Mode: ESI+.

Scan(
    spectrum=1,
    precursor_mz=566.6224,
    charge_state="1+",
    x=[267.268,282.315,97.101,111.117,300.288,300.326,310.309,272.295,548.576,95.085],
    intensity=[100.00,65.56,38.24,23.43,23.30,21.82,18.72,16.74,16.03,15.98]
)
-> Tentative composition C38H80NO+. This scan alone may not settle the call. Elutes at 4053 s.
Peaks: 300.326 C19H42NO+; 282.315 C19H40N+; 272.295 C17H38NO+; 267.268 C18H35O+; 111.117 C8H15+; 97.101 C7H13+; 95.085 C7H11+

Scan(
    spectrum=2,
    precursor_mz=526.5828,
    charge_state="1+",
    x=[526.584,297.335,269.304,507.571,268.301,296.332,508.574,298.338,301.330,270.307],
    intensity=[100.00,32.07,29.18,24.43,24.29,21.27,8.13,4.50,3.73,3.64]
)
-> Reads as inorganic or metal-containing ion. This scan alone may not settle the call. Elutes at 4071 s.

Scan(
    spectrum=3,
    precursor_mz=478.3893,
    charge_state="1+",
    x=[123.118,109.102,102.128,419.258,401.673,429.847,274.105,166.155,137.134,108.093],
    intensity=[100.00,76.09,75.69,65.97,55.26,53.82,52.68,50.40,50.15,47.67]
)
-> Tentative composition C29H52NO4+. Elutes at 4054 s.

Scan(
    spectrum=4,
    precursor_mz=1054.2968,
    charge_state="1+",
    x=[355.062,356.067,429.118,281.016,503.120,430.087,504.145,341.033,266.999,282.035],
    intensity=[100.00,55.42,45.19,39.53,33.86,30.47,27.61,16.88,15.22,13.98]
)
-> Reads as siloxane background ion. This scan alone may not settle the call. Elutes at 4110 s.

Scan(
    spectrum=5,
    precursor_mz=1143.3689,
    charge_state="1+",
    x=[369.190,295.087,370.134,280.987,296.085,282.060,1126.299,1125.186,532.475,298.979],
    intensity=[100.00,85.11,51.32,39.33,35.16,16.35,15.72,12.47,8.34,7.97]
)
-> Reads as siloxane background ion. This scan alone may not settle the call. Elutes at 4174 s.

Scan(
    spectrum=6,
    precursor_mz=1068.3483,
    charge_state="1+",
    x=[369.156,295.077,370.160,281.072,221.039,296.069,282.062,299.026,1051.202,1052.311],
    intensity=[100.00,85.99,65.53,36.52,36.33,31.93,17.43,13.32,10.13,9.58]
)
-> Reads as siloxane background ion. This scan alone may not settle the call. Elutes at 4142 s.

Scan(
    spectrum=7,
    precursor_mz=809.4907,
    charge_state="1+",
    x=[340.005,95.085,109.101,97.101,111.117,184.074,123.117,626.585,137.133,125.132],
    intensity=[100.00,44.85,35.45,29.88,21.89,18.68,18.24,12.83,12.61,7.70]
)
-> Low-mass fragments fit 137.133 C10H17+, 125.132 C9H17+, 123.117 C9H15+, 111.117 C8H15+, 109.101 C8H13+, 97.101 C7H13+, 95.085 C7H11+. Formula: undetermined. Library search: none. Elutes at 4059 s.

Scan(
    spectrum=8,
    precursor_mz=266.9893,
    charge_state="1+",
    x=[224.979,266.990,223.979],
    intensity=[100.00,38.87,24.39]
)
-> Reads as inorganic or metal-containing ion. Elutes at 4076 s.

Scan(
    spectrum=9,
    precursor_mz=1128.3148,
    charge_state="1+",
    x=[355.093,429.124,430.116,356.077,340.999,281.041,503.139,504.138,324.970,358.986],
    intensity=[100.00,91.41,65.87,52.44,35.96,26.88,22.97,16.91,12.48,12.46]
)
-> Reads as siloxane background ion. This scan alone may not settle the call. Elutes at 4148 s.

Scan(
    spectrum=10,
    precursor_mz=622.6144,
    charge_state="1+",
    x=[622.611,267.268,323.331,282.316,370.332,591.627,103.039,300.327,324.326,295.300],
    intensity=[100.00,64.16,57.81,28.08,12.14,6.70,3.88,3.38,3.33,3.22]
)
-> Tentative composition C40H80NO3+. This scan alone may not settle the call. Elutes at 4158 s.
Peaks: 622.611 C40H80NO3+ precursor; 370.332 C22H44NO3+; 324.326 C21H42NO+; 323.331 C22H43O+; 300.327 C19H42NO+; 295.300 C20H39O+; 282.316 C19H40N+; 267.268 C18H35O+; 103.039 C4H7O3+

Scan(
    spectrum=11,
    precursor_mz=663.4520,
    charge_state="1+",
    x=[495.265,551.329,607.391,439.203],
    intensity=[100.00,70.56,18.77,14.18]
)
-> [M+H]+ of C42H63O4P, probably Tris(2,4-di-tert-butylphenyl)phosphate, CC(C)(C)c1ccc(OP(=O)(Oc2ccc(C(C)(C)C)cc2C(C)(C)C)Oc2ccc(C(C)(C)C)cc2C(C)(C)C)c(C(C)(C)C)c1. Class: Organic phosphoric acids and derivatives. Elutes at 4125 s.
Peaks: 607.391 C38H56O4P+ loss of C4H8; 551.329 C34H48O4P+ loss of C8H16; 495.265 C30H40O4P+ loss of C12H24; 439.203 C26H32O4P+
Structure candidates for C42H63O4P [M+H]+, most likely first: 80% Tris(2,4-di-tert-butylphenyl)phosphate, CC(C)(C)c1ccc(OP(=O)(Oc2ccc(C(C)(C)C)cc2C(C)(C)C)Oc2ccc(C(C)(C)C)cc2C(C)(C)C)c(C(C)(C)C)c1; 4% tris(3,5-ditert-butylphenyl) phosphate, CC(C)(C)c1cc(OP(=O)(Oc2cc(C(C)(C)C)cc(C(C)(C)C)c2)Oc2cc(C(C)(C)C)cc(C(C)(C)C)c2)cc(C(C)(C)C)c1; 16% none of these

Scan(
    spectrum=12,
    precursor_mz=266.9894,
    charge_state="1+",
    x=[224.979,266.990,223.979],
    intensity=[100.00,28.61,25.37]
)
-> Reads as inorganic or metal-containing ion. Elutes at 4159 s.

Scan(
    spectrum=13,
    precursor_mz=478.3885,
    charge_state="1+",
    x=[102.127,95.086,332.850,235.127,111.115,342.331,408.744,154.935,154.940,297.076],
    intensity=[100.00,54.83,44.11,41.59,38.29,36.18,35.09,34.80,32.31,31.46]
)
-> Tentative composition C29H52NO4+. Elutes at 4127 s.

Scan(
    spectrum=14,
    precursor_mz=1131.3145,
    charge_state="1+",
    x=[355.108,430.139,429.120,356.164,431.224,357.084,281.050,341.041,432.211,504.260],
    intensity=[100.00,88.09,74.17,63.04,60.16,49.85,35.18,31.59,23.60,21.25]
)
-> Reads as siloxane background ion. This scan alone may not settle the call. Elutes at 4151 s.

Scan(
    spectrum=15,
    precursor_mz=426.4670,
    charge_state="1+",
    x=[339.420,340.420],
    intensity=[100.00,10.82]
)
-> Tentative composition C28H60NO+. Much of the strong signal is not assigned to this ion. Elutes at 4109 s.

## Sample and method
Sample origin: Homo sapiens
Instrument: LTQ Orbitrap Velos
This injection: method: lipidomics LC-MS/MS, positive mode, HSS T3, LTQ Orbitrap Velos; time: 12 h; treatment: mock infection (no virus); material: primary lung fibroblasts
Title: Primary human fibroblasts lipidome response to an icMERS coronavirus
